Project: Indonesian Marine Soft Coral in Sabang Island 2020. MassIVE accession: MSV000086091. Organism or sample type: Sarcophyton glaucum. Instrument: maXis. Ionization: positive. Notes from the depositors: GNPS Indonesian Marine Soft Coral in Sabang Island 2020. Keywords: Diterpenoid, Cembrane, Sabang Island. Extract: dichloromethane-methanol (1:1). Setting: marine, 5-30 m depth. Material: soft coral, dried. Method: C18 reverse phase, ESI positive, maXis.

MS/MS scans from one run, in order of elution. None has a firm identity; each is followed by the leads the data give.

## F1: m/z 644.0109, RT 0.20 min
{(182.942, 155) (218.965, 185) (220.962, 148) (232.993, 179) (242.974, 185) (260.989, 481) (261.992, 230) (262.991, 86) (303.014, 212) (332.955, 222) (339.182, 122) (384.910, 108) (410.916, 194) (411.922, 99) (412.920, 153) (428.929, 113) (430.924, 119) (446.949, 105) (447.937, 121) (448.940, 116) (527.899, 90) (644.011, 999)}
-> Reads as inorganic or metal-containing ion. (p = 0.65)

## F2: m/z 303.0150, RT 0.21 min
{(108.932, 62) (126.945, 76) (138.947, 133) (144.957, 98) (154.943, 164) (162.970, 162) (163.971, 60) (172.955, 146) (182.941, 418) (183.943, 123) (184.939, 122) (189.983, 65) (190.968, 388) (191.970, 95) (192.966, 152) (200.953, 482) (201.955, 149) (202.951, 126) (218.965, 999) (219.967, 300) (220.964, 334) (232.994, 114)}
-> Reads as inorganic or metal-containing ion. (p = 0.80)

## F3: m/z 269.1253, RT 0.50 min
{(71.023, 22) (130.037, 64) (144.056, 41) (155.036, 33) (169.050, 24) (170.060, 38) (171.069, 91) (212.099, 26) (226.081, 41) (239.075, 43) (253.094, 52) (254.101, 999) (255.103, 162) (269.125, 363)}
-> Tentative formulas, best first: C11H17N4O4+ (score 0.15, explains 50%).

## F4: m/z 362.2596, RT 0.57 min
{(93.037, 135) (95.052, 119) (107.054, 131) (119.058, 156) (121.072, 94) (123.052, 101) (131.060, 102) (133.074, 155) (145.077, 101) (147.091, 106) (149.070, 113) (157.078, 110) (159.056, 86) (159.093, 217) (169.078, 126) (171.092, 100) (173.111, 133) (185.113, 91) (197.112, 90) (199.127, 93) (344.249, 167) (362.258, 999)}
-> Losses from the precursor: H2O to 344.249. Small ions: 171.092 C11H11N2+, 147.091 C9H11N2+, 145.077 C9H9N2+.

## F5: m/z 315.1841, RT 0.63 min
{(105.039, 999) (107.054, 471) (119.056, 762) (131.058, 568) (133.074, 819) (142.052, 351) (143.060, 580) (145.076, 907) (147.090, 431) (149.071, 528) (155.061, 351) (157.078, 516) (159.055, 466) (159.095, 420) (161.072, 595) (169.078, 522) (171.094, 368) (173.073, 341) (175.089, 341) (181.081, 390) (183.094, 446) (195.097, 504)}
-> Small ions: 155.061 C10H7N2+, 145.076 C9H9N2+.

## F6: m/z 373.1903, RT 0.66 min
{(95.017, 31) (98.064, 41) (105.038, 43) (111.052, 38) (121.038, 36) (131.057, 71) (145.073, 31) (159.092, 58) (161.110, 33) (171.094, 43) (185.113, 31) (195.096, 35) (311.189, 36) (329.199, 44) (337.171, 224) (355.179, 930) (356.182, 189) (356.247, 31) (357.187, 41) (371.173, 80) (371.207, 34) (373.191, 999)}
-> Losses from the precursor: H2O to 355.179. Small ions: 159.092 C10H11N2+.

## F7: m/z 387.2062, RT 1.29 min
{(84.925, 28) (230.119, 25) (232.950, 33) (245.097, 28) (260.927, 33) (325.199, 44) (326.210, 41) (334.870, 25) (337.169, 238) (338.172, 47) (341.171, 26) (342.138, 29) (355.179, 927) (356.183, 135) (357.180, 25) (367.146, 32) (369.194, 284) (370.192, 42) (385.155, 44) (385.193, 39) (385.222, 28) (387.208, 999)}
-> Losses from the precursor: H2O to 369.194, CH4O to 355.179.

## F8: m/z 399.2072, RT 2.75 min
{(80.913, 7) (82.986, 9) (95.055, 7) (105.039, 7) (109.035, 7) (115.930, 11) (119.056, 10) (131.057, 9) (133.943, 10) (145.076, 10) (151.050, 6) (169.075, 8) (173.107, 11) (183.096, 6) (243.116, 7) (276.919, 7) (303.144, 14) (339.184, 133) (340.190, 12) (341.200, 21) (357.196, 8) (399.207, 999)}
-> Best ion formula, uncertain: C26H27N2O2+.

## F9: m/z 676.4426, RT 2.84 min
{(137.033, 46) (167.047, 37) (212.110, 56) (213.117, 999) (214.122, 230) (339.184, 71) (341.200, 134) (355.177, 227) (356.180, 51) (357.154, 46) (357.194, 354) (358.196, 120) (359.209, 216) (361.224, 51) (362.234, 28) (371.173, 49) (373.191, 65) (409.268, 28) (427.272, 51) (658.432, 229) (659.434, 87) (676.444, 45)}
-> Best ion formula, uncertain: C38H62NO9+. This scan alone may not settle the call.

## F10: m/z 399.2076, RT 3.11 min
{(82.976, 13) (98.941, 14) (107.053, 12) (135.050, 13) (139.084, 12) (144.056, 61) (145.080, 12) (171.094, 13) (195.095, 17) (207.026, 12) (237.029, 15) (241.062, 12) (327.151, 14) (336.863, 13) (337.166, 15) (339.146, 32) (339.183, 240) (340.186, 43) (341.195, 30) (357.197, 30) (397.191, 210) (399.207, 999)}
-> Losses from the precursor: C2H2O to 357.197. Small ions: 144.056 C8H6N3+.

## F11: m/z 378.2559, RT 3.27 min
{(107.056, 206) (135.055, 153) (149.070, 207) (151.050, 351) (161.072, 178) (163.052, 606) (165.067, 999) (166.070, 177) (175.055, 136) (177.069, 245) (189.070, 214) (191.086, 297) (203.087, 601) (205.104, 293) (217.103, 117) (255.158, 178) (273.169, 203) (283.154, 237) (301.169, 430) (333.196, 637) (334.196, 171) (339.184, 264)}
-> Losses from the precursor: C2H7N to 333.196.

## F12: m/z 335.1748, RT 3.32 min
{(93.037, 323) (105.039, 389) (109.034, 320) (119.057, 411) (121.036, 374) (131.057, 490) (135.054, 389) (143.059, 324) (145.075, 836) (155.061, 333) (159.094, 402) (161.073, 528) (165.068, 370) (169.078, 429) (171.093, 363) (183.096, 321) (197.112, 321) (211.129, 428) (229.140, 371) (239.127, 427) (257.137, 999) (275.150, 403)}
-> No confident match or formula.

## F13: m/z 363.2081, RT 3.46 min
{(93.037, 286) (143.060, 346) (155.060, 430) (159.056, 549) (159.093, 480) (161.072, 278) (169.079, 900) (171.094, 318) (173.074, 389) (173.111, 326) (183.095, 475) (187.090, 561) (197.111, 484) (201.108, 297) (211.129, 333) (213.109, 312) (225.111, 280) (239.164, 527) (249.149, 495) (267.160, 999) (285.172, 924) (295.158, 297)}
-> Small ions: 143.060 C9H7N2+.

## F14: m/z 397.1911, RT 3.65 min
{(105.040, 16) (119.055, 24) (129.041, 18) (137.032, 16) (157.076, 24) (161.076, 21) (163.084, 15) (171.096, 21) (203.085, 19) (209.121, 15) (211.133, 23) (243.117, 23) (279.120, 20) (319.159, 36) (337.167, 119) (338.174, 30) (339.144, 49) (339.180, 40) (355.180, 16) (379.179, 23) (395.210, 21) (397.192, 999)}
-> Losses from the precursor: H2O to 379.179, C2H2O to 355.180. Small ions: 157.076 C10H9N2+.

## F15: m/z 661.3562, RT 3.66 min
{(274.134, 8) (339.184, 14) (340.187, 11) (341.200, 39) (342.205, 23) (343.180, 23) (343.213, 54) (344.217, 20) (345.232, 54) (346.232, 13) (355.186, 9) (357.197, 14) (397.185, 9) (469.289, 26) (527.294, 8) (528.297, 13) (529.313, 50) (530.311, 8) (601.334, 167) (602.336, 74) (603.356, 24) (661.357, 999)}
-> Losses from the precursor: C2H4O2 to 601.334, C5H8O4 to 529.313.

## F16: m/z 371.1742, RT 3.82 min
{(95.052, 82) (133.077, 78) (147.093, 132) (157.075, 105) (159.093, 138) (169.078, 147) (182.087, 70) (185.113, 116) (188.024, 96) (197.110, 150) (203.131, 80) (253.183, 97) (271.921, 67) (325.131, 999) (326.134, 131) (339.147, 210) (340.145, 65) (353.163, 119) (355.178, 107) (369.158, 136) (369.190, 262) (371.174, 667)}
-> Losses from the precursor: H2O to 353.163, CH4O to 339.147, C2H6O to 325.131. Small ions: 133.077 C8H9N2+.

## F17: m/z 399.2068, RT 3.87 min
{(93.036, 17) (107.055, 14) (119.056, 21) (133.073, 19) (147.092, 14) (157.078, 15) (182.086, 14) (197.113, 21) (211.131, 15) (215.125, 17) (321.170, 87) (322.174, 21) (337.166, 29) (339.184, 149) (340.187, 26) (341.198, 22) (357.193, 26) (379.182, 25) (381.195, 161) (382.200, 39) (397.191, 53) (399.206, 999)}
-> Losses from the precursor: H2O to 381.195, C2H4O2 to 339.184. Small ions: 147.092 C9H11N2+.

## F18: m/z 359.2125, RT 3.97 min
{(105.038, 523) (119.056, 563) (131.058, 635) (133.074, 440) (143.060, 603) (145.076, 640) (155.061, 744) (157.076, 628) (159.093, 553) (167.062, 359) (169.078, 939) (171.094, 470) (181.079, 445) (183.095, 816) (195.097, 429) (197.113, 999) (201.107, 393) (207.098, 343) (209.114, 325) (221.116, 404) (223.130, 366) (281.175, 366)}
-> Small ions: 157.076 C10H9N2+, 145.076 C9H9N2+, 143.060 C9H7N2+.

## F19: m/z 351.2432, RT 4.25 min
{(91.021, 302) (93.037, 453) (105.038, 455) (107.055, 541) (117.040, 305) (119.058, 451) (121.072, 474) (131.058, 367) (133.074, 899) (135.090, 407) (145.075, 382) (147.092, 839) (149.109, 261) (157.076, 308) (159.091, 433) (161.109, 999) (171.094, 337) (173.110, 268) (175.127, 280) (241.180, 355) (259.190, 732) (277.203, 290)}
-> Small ions: 159.091 C10H11N2+, 157.076 C10H9N2+, 147.092 C9H11N2+. Commonly read as 159.091 (tryptophan immonium), though other structures fit.

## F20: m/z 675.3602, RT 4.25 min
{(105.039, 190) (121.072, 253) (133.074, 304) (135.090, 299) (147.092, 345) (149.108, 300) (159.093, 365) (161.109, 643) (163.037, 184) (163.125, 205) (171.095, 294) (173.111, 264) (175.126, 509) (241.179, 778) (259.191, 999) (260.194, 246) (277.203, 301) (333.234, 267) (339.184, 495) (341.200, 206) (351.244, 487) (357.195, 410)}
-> Small ions: 149.108 C9H13N2+, 147.092 C9H11N2+.

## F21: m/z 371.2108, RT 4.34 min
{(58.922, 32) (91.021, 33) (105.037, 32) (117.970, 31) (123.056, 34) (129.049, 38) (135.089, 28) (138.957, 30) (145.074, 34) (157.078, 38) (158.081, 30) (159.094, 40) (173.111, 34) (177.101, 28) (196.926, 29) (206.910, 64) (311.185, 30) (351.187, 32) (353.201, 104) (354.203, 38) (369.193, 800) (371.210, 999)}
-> Tentative formulas, best first: C18H32N2O4P+ (score 0.24, explains 35%).

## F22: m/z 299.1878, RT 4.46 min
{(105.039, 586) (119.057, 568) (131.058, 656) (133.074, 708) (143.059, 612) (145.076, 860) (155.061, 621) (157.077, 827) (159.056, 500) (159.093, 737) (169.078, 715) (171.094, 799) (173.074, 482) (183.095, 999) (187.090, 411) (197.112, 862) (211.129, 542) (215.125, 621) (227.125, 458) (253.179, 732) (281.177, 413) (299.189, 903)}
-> Losses from the precursor: H2O to 281.177. Small ions: 145.076 C9H9N2+.
